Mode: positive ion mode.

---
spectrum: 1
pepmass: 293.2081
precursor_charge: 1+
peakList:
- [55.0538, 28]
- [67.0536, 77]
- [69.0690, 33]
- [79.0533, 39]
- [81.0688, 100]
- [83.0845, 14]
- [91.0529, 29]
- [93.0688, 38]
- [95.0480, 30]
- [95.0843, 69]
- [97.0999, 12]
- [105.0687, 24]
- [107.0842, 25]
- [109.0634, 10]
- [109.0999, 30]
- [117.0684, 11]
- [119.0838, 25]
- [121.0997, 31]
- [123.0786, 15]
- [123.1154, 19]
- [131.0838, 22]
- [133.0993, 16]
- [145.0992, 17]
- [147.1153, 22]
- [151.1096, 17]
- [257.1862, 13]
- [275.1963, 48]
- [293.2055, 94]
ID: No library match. No confident formula. Losses from the precursor: H2O to 275.1963, 2 H2O to 257.1862. Low-mass fragments fit 67.0536 C5H7+, 55.0538 C4H7+. Retention 6.9 min.

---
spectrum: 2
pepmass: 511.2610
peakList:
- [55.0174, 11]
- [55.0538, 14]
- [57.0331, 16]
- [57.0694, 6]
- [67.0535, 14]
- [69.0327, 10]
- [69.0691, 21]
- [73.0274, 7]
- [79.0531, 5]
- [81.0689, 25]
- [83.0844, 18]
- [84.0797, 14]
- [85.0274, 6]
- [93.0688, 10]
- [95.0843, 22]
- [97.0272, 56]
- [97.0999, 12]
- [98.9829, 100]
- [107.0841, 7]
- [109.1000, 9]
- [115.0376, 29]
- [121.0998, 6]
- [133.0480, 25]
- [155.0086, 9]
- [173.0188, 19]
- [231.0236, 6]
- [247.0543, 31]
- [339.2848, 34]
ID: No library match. No confident formula. Low-mass fragments fit 57.0694 C4H9+, 57.0331 C3H5O+, 55.0538 C4H7+, 55.0174 C3H3O+. Retention 6.9 min.

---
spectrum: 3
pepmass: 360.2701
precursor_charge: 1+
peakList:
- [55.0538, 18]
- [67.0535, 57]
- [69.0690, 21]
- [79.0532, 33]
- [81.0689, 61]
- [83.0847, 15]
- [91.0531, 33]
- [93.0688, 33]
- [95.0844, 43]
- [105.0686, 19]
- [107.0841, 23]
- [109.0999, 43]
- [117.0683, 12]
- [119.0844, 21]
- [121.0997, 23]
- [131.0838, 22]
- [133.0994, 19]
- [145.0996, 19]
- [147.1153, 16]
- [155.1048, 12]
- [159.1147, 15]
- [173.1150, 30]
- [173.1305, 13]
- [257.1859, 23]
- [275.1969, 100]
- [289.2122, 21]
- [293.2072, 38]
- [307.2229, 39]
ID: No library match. No confident formula. Low-mass fragments fit 55.0538 C4H7+. Retention 6.9 min.

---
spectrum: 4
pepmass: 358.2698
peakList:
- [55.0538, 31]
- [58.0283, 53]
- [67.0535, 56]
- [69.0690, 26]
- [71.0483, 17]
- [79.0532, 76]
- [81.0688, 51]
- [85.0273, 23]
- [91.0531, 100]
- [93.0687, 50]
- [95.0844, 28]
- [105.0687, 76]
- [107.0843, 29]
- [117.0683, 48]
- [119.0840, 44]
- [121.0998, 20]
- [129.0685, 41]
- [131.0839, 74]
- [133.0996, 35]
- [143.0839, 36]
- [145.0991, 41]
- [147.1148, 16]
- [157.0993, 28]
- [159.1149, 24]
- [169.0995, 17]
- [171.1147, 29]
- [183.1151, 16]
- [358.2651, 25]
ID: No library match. No confident formula. Low-mass fragments fit 67.0535 C5H7+, 58.0283 C2H4NO+, 55.0538 C4H7+. Retention 6.9 min.

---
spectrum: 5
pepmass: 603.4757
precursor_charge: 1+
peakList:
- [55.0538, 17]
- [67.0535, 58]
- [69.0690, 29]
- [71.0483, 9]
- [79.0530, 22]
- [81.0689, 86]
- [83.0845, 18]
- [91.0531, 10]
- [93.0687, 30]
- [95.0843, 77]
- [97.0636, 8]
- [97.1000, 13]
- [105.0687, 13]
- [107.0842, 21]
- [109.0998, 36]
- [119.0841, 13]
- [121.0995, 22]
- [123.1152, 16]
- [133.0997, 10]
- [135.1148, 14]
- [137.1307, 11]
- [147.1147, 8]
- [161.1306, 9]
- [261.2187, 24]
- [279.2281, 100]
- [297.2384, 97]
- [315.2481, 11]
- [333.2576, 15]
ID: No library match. No confident formula. Low-mass fragments fit 55.0538 C4H7+. Retention 7.0 min.

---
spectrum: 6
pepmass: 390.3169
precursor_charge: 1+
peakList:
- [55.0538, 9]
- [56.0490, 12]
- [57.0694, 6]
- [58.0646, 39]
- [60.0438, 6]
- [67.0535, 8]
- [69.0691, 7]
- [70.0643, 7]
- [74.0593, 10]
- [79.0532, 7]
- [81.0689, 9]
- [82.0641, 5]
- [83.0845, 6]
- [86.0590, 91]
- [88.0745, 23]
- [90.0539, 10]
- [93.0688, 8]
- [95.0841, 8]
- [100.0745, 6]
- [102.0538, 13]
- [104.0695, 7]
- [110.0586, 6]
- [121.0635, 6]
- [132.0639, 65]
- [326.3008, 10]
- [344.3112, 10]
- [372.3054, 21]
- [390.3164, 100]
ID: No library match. No confident formula. Losses from the precursor: H2O to 372.3054, CH2O2 to 344.3112, CH2O2 + H2O to 326.3008. Low-mass fragments fit 67.0535 C5H7+, 60.0438 C2H6NO+, 58.0646 C3H8N+, 57.0694 C4H9+, 56.0490 C3H6N+, 55.0538 C4H7+. Retention 6.9 min.

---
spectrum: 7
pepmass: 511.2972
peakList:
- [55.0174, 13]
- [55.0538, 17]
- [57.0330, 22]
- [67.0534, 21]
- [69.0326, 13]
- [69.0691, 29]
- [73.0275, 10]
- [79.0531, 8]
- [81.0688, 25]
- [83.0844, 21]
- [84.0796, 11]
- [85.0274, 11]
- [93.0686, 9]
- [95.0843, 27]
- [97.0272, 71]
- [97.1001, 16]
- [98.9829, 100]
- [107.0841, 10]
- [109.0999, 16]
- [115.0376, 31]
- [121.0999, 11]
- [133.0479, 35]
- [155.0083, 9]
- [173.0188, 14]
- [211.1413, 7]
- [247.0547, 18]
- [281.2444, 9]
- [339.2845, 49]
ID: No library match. No confident formula. Low-mass fragments fit 57.0330 C3H5O+, 55.0538 C4H7+, 55.0174 C3H3O+. Retention 7.0 min.

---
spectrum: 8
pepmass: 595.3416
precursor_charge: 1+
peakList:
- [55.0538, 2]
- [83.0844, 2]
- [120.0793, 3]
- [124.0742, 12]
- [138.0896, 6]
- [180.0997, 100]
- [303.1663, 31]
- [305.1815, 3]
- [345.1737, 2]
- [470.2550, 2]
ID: Ion formula probably C33H45N4O6+. What was isolated is the M+2 isotope of that ion. Retention 6.9 min.

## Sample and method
Organism: Mus musculus
Instrument: Q Exactive
Study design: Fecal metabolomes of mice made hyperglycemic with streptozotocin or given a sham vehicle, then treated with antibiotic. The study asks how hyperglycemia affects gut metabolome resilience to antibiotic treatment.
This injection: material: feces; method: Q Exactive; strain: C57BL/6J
Title: Hyperglycemic Gut Antibiotic Resilience
Tags: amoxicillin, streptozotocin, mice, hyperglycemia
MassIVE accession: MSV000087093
